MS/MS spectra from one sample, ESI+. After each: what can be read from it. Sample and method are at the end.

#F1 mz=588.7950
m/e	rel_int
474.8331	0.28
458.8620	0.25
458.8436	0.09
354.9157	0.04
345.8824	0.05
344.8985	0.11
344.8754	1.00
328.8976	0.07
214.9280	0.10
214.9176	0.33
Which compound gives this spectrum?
Reads as inorganic or metal-containing ion. Confidence 0.80. Elutes at 23 s.

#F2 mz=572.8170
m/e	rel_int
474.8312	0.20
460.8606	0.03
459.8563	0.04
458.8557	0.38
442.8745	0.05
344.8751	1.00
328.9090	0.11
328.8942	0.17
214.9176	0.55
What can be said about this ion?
Reads as inorganic or metal-containing ion. Confidence 0.80. Elutes at 23 s.

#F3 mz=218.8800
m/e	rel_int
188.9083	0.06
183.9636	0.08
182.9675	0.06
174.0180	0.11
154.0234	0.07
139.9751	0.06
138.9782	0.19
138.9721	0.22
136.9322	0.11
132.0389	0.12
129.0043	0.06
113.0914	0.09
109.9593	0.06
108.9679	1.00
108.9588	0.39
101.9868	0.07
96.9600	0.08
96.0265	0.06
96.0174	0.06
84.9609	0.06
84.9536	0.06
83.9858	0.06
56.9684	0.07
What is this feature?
Reads as inorganic or metal-containing ion. Confidence 0.65. Elutes at 24 s.

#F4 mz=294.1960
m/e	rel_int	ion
251.1876	0.07
236.1531	0.07
233.1322	0.07	C18H17+ loss of CH7N3
220.1249	0.10
212.1030	0.16
212.0586	0.07
196.1063	0.07
195.0077	0.06
186.0617	0.15
186.0547	0.24
185.0212	0.07
184.0787	0.10
169.0780	0.06
164.0798	0.07
151.0573	0.07
149.0266	0.07
142.0523	0.10
134.0942	0.07
134.0321	0.06
133.0530	0.15
122.0668	0.07
113.1213	0.09
109.0836	0.11
107.0490	0.07
101.1160	0.11
100.1130	1.00	C6H14N+
95.0625	0.09
83.0917	0.10
What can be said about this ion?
Tentative composition C19H24N3+. Confidence 0.57. Elutes at 136 s.
Chance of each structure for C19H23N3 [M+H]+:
  0.38 Dabequine, CCN(CC)CCNc1ccnc2cc3ccccc3cc12
  0.62 not listed

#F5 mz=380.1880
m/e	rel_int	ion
363.1920	0.10
362.2072	0.09
362.1720	0.17
348.2126	0.09
339.0511	0.10
333.0878	0.14
323.2411	0.11
320.1985	0.13
308.2015	0.13
293.1142	0.09
291.0912	0.10
281.1518	0.11	C14H21N2O4+ loss of CH6N3NaO
270.1584	0.12
267.1923	0.26
266.1886	1.00	C14H24N3O2+
263.1767	0.14
249.9705	0.10
225.1651	0.14
224.1314	0.13
210.1239	0.14
203.0882	0.11	C7H16NaO5+
163.0800	0.16
137.0686	0.09	C5H10N2NaO+
135.0810	0.11	C9H11O+
124.0837	0.12
123.0942	0.12
112.1125	0.25	C7H14N+
107.0499	0.15	C7H7O+
What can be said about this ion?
[M+Na]+ of C15H27N5O5; a weak lead is CC(C)CC(NC(=O)C1OC1C(=O)O)C(=O)NCCCCNC(=N)N or something close to it. Confidence 0.62. Elutes at 183 s.
Chance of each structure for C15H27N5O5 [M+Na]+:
  0.62 CC(C)CC(NC(=O)C1OC1C(=O)O)C(=O)NCCCCNC(=N)N
  0.38 not listed

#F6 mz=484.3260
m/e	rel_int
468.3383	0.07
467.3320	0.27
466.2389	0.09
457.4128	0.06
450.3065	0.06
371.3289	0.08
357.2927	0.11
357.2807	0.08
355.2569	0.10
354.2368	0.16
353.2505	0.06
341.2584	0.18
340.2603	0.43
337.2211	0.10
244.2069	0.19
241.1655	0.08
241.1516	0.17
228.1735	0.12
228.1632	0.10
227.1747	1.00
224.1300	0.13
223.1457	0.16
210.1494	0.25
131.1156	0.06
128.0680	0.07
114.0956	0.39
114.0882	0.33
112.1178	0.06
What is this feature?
Tentative composition C26H46NO7+. This spectrum alone may not be enough to confirm it. Elutes at 209 s.

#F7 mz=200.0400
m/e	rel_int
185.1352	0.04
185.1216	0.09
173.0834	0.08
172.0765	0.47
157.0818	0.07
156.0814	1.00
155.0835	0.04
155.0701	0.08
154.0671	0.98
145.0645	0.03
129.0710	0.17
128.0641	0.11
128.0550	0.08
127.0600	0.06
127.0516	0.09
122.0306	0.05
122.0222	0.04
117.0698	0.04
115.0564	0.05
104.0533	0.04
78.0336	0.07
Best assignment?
Probably not a sample metabolite as such: calcium adduct ion, CaC5H12N4S+. Confidence 0.50. Elutes at 279 s.

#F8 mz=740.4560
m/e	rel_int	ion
740.4662	0.45	C32H70NO17+ precursor
724.4404	0.20
723.4379	0.58	C32H67O17+ loss of NH3
353.2202	0.06
309.1984	0.04
265.1671	0.10
221.1387	0.12	C10H21O5+
219.1228	0.05	C10H19O5+
177.1125	0.47	C8H17O4+
175.0970	0.06	C8H15O4+
134.0945	0.03
133.0865	1.00	C6H13O3+
131.0717	0.07	C6H11O3+
89.0596	0.32	C4H9O2+
87.0423	0.03
What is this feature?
[M+NH4]+ of C32H66O17; best candidate, uncertain: HO-PEG16-OH, OCCOCCOCCOCCOCCOCCOCCOCCOCCOCCOCCOCCOCCOCCOCCOCCO. This scan alone may not settle the call. Confidence 0.51. Elutes at 295 s.
Chance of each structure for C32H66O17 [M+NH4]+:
  0.51 HO-PEG16-OH, OCCOCCOCCOCCOCCOCCOCCOCCOCCOCCOCCOCCOCCOCCOCCOCCO
  0.49 not listed

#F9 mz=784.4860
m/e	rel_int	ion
784.4941	0.99	C34H74NO18+ precursor
768.4706	0.32
767.4654	0.94	C34H71O18+ loss of NH3
485.2972	0.03
441.2760	0.05
397.2507	0.07	C29H33O+
353.2243	0.04
353.2068	0.05
309.1998	0.04
309.1904	0.06	C14H29O7+ from *CCOCCOCCOCCOCCOCCOCCO
265.1692	0.11
221.1493	0.04
221.1375	0.10	C10H21O5+ from *CCOCCOCCOCCOCCO
219.1222	0.09	C10H19O5+
178.1200	0.05
177.1215	0.14
177.1127	0.49	C8H17O4+ from *CCOCCOCCOCCO
175.0974	0.10	C8H15O4+
133.0865	1.00	C6H13O3+ from *CCOCCOCCO
131.0722	0.09
117.0964	0.04
89.0604	0.36	C4H9O2+ from *CCOCCO
87.0465	0.08
Identity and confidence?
[M+NH4]+ of C34H70O18, probably HO-PEG17-OH, OCCOCCOCCOCCOCCOCCOCCOCCOCCOCCOCCOCCOCCOCCOCCOCCOCCO. Confidence 0.79. Elutes at 303 s.
Chance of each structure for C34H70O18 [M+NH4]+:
  0.79 HO-PEG17-OH, OCCOCCOCCOCCOCCOCCOCCOCCOCCOCCOCCOCCOCCOCCOCCOCCOCCO
  0.21 not listed

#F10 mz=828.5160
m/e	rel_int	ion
828.5193	1.00	C36H78NO19+ precursor
820.8413	0.02
812.4961	0.24
811.5107	0.18
811.4864	0.51	C36H75O19+ loss of NH3
767.4789	0.03
679.4252	0.02
441.2725	0.02
397.2325	0.02
354.2381	0.02
353.2171	0.03	C16H33O8+
309.1919	0.03	C14H29O7+
265.1684	0.13
221.1427	0.14
219.1229	0.02
178.1244	0.05
178.1143	0.02
177.1124	0.27	C8H17O4+
175.1004	0.05
161.1165	0.02
134.0911	0.02
133.0926	0.14
133.0860	0.38	C6H13O3+
131.0718	0.04	C6H11O3+
89.0688	0.05
89.0603	0.11	C4H9O2+
Annotation?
Tentative composition C36H78NO19+. Confidence 0.67. Elutes at 309 s.

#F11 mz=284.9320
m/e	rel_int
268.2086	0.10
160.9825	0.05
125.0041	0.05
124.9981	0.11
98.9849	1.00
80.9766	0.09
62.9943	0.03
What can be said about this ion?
Reads as inorganic or metal-containing ion. Confidence 0.80. Elutes at 352 s.

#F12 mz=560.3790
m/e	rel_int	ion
560.3825	0.10	C29H54NO9+ precursor
547.4073	0.06
481.3469	0.05
431.7975	0.05
365.2534	0.07	C18H37O7+
249.1684	0.07	C12H25O5+
235.1533	0.08	C11H23O5+
229.0993	0.06	C18H13+
219.1649	0.11
205.1478	0.21
205.1400	0.12
191.1331	0.11
175.1373	0.09
161.1201	0.45
148.1020	0.05
147.1019	0.81	C7H15O3+
145.1213	0.08	C8H17O2+
145.0854	0.10	C7H13O3+
133.0899	0.22
133.0830	0.30
129.0918	0.11	C7H13O2+
117.0917	0.13	C6H13O2+
115.0764	0.06	C6H11O2+
103.0777	1.00
101.0652	0.08
101.0589	0.09	C5H9O2+
89.0685	0.10
89.0597	0.46	C4H9O2+
Annotation?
Tentative composition C29H54NO9+. This spectrum alone may not be enough to confirm it. Confidence 0.64. Elutes at 384 s.

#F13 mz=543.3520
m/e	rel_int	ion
543.3516	0.26	C29H51O9+ precursor
534.0917	0.10
526.3335	0.14
481.3907	0.21
472.3200	0.08
472.2580	0.08
404.3498	0.13
375.1660	0.11	C17H27O9+
328.1786	0.16
323.2458	0.09	C16H35O6+
259.1513	0.07
166.1258	0.09
161.1175	0.31	C8H17O3+
155.1534	0.13
148.1072	0.11
147.1016	0.77	C7H15O3+
133.0889	0.16
133.0815	0.16
131.0696	0.10	C6H11O3+
115.0730	0.09
112.1117	0.13
103.0826	0.24
103.0755	1.00	C5H11O2+
101.0598	0.29	C5H9O2+
89.0601	0.76	C4H9O2+
88.0473	0.09
87.0487	0.22
59.0515	0.10
Annotation?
Tentative composition C29H51O9+. This spectrum alone may not be enough to confirm it. Confidence 0.57. Elutes at 386 s.
Chance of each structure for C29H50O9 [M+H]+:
  0.25 CCCCCCCCCc1ccc(OCCOCCOCCOCCOCCOCCOCC(=O)O)cc1
  0.75 not listed

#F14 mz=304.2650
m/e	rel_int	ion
213.2424	0.09
212.2379	0.71	C14H30N+ loss of C6H4O
149.0242	0.24
148.0443	0.04
130.0309	0.04
92.0597	0.06
91.0541	1.00	C7H7+
58.0649	0.03
What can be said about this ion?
C20H34NO+; most likely C20H33NO as [M+H]+. No structure assigned. Confidence 0.85. Elutes at 492 s.
Chance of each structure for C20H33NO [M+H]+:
  0.13 N-benzyltridecanamide, CCCCCCCCCCCCC(=O)NCc1ccccc1 (in silico)
  0.04 N-(4-phenylbutyl)decanamide, CCCCCCCCCC(=O)NCCCCc1ccccc1
  0.83 not listed

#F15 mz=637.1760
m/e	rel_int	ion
619.1829	0.15
561.1431	0.05	C23H29O16+ loss of C6H4
471.1699	0.13
414.1309	0.03
413.1258	0.20
355.0844	0.13
265.1091	0.50	C14H17O5+
247.0962	0.05	C14H15O4+
208.0674	0.10
207.0650	1.00	C11H11O4+
189.0541	0.05	C11H9O3+
149.0240	0.41	C8H5O3+
What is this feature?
Tentative composition C29H33O16+. Confidence 0.55. Elutes at 504 s.

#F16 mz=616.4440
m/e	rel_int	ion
599.4376	0.07
535.2856	0.04
525.8014	0.10
497.3927	0.04
484.7885	0.04
484.2742	0.10
348.1515	0.04
329.1007	0.14
329.0805	0.04
328.0979	0.06
327.1004	0.03
309.2376	0.05
291.2256	0.06
291.2139	0.05	C15H31O5+
233.1778	0.26
232.1742	0.04
176.1376	0.08
175.1426	0.23
175.1293	0.38
159.1446	0.04
133.0835	0.03
118.0963	0.05
117.0970	0.42
117.0911	1.00	C6H13O2+
115.0748	0.12	C6H11O2+
114.0958	0.03
101.0978	0.06
99.0857	0.04
What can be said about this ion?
Tentative composition C33H62NO9+. Confidence 0.57. Elutes at 510 s.

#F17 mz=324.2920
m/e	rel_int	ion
306.1973	0.04
252.1216	0.04
243.2572	0.10
242.2702	0.08
242.2487	1.00	C15H32NO+ loss of C5H6O
226.1266	0.05
224.2298	0.04
208.1179	0.05
95.0874	0.06
83.0881	0.03
57.0724	0.04
What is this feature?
Tentative composition C20H38NO2+. Confidence 0.66. Elutes at 525 s.

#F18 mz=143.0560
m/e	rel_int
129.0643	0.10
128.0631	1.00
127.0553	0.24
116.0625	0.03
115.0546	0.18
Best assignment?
Tentative composition C4H7N4O2+. Some main peaks are unassigned, so the spectrum may be mixed. Elutes at 533 s.

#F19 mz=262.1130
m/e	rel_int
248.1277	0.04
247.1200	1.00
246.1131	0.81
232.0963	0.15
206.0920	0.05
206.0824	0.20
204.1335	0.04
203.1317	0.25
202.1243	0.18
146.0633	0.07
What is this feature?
Probably not a sample metabolite as such: calcium adduct ion, CaC10H24NO2S+. Confidence 0.55. Elutes at 559 s.

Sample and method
Source given for the study: cover crops
Preparation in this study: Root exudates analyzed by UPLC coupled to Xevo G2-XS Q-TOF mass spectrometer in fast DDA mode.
This injection: material: root exudate
Project: CoverCrop RootExudates LCMS/MS DDA
MassIVE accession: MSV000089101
